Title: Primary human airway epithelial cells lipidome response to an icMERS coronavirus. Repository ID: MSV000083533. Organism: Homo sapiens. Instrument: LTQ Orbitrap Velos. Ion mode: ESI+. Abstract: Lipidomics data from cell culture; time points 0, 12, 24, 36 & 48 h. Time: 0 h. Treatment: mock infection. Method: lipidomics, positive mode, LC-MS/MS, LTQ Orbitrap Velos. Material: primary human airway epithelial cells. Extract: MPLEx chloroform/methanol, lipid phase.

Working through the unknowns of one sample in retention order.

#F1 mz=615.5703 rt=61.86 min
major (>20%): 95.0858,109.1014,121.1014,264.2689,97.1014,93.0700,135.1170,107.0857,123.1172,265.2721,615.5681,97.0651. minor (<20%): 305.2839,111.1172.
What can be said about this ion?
Fragments with one fitting formula: 135.1170 C10H15+, 123.1172 C9H15+, 121.1014 C9H13+, 111.1172 C8H15+, 109.1014 C8H13+, 107.0857 C8H11+, 97.1014 C7H13+, 97.0651 C6H9O+, 95.0858 C7H11+, 93.0700 C7H9+. Candidate ion formulas, none certain: C41H75O3+ (78% of fragment height).

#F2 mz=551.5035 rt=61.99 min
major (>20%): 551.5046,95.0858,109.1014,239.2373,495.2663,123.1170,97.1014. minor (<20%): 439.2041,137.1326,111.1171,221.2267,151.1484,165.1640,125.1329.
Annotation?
Composition C35H67O4+; not identified further. Class: Glycerolipids.
Annotated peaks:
- 95.0858 C7H11+
- 97.1014 C7H13+
- 109.1014 C8H13+
- 111.1171 C8H15+
- 123.1170 C9H15+
- 125.1329 C9H17+
- 137.1326 C10H17+
- 151.1484 C11H19+
- 165.1640 C12H21+
- 221.2267 C16H29+
- 239.2373 C16H31O+
- 551.5046 C35H67O4+ precursor

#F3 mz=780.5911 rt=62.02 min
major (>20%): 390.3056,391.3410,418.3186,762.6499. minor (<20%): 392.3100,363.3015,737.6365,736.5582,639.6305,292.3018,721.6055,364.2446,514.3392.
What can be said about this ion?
Tentatively the lipid PE 40:3 (C45H84NO8P, [M+H-H2O]+).

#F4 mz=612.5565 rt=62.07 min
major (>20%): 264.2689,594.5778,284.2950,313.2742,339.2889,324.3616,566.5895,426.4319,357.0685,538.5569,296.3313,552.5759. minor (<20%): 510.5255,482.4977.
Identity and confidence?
Ion formula probably C37H74NO5+. Class: Glycerolipids.
Annotated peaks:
- 264.2689 C18H34N+
- 284.2950 C18H38NO+
- 296.3313 C20H42N+
- 313.2742 C19H37O3+
- 324.3616 C22H46N+
- 339.2889 C21H39O3+
- 426.4319 C27H56NO2+ (C10H18O3 lost)
- 510.5255 C33H68NO2+ (C4H6O3 lost)
- 538.5569 C35H72NO2+ (C2H2O3 lost)

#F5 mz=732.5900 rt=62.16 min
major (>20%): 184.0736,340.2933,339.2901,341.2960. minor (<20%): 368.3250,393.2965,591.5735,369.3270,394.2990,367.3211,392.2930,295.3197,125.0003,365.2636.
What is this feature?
Ion formula probably C41H83NO7P+.
Annotated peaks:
- 184.0736 C5H15NO4P+
- 339.2901 C21H39O3+
- 591.5735 C39H75O3+ (C2H8NO4P lost)

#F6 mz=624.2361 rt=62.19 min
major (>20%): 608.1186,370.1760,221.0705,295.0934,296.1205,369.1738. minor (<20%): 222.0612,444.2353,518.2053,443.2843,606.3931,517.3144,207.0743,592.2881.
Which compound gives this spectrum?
Likely siloxane background ion. A better scan would help confirm this.

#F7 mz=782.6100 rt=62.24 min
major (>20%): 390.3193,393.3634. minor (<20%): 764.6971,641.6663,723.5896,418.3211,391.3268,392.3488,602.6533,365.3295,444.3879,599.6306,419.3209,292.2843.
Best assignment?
Ion formula probably C45H85NO7P+.

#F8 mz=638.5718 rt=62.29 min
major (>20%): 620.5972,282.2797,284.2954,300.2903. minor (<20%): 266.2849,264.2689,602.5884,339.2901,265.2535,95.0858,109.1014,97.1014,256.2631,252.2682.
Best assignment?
Composition C39H76NO5+; not identified further.

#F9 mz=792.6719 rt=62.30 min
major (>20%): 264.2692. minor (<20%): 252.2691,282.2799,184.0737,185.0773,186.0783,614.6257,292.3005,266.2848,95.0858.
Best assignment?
Probably HexCer 42:2;O2, C48H91NO8, as [M+H-H2O]+.
Annotated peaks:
- 252.2691 C17H34N+
- 264.2692 C18H34N+
- 282.2799 C18H36NO+

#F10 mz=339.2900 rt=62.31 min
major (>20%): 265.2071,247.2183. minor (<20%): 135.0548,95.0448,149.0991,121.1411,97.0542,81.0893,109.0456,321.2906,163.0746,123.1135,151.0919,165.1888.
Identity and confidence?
Composition C21H39O3+; not identified further. A better scan would help confirm this. Much of the strong signal is not assigned to this ion.

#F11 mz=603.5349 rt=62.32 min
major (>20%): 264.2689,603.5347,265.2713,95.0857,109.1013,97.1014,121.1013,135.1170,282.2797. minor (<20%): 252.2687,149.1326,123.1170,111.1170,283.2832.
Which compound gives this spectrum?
Ion formula probably C39H71O4+. A better scan would help confirm this.

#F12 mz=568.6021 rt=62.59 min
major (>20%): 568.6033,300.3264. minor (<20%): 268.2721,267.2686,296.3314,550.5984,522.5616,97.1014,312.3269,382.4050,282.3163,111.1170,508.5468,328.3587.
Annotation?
Candidate ion formulas, none certain: C37H78NO2+ (77% of fragment height). The first would be C37H77NO2 as [M+H]+. Under C37H78NO2+: main product ions: 522.5616 C35H72NO+, 382.4050 C25H52NO+, 312.3269 C20H42NO+, 300.3264 C19H42NO+, 296.3314 C20H42N+, 267.2686 C18H35O+, 97.1014 C7H13+.

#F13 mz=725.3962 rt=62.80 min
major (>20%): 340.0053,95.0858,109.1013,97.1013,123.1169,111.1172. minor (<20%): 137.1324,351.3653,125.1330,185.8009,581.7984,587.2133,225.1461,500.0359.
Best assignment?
Fragments with one fitting formula: 137.1324 C10H17+, 125.1330 C9H17+, 123.1169 C9H15+, 111.1172 C8H15+, 109.1013 C8H13+, 97.1013 C7H13+, 95.0858 C7H11+.

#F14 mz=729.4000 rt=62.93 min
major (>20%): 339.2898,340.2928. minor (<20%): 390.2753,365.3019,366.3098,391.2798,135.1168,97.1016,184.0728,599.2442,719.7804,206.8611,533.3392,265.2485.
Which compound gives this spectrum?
Fragments with one fitting formula: 135.1168 C10H15+, 97.1016 C7H13+.

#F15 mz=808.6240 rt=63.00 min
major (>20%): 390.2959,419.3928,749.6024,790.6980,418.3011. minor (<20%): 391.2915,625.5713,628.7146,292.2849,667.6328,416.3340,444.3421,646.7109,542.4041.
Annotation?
Composition C47H87NO7P+; not identified further. A better scan would help confirm this.
